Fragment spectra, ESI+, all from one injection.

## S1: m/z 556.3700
80.9482 (10) | 87.0442 (100) C4H7O2+ | 88.0476 (5) | 90.9766 (12) | 158.9643 (8) | 203.1262 (2) | 216.9230 (16) | 226.9517 (15) | 242.2832 (3) | 387.8261 (2)
Best ion formula, uncertain: C26H54NO11+. Estimated probability 0.53. Eluted at 607 s.

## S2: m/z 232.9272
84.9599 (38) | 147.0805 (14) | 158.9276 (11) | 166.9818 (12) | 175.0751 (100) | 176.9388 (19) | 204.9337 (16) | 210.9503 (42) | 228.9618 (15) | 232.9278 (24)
Mass differences fit CO to 204.9337, C2H2O3 to 158.9276. Eluted at 39 s.

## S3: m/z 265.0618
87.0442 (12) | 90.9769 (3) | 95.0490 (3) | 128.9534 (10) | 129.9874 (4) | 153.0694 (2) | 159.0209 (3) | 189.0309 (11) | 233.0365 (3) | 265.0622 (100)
Best ion formula, uncertain: C13H14O4P+. Eluted at 550 s.

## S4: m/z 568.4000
81.0701 (14) C6H9+ | 87.0442 (26) C4H7O2+ | 90.9764 (31) | 99.0806 (37) C6H11O+ | 115.0753 (27) C6H11O2+ | 157.1225 (100) C9H17O2+ | 158.1263 (7) | 158.9642 (24) | 226.9523 (34) | 568.4014 (8) C28H58NO10+ precursor
Likely formula C28H54O10 ([M+NH4]+, ion C28H58NO10+). Estimated probability 0.71. Eluted at 630 s.

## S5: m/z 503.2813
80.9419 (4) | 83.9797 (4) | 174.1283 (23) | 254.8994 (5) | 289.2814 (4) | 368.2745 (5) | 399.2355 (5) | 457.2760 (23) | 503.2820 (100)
Best ion formula, uncertain: C23H44NaO10+. This ion alone may not settle the call. Eluted at 585 s.

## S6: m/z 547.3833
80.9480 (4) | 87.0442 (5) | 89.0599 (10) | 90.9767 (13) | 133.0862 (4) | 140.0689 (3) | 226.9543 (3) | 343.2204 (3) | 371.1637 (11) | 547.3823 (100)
Composition C27H56NaO9+; not identified further. This ion alone may not settle the call. Eluted at 637 s.

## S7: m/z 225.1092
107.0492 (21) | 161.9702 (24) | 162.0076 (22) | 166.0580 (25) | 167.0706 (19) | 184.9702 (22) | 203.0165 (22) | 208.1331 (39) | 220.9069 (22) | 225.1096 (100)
Best ion formula, uncertain: C10H18NaO4+. The call may need more than this one scan. Much of the strong signal is not assigned to this ion. Eluted at 39 s.

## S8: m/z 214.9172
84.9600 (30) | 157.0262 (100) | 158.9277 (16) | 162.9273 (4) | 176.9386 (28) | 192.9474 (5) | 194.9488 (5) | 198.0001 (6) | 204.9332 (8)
Likely inorganic or metal-containing ion. Estimated probability 0.80. Eluted at 273 s.

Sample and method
Acquired on: Q Exactive
This injection: method: positive mode; run type: blank
Data set: Marine DOM Hawaii K-Bay Survey
Keywords: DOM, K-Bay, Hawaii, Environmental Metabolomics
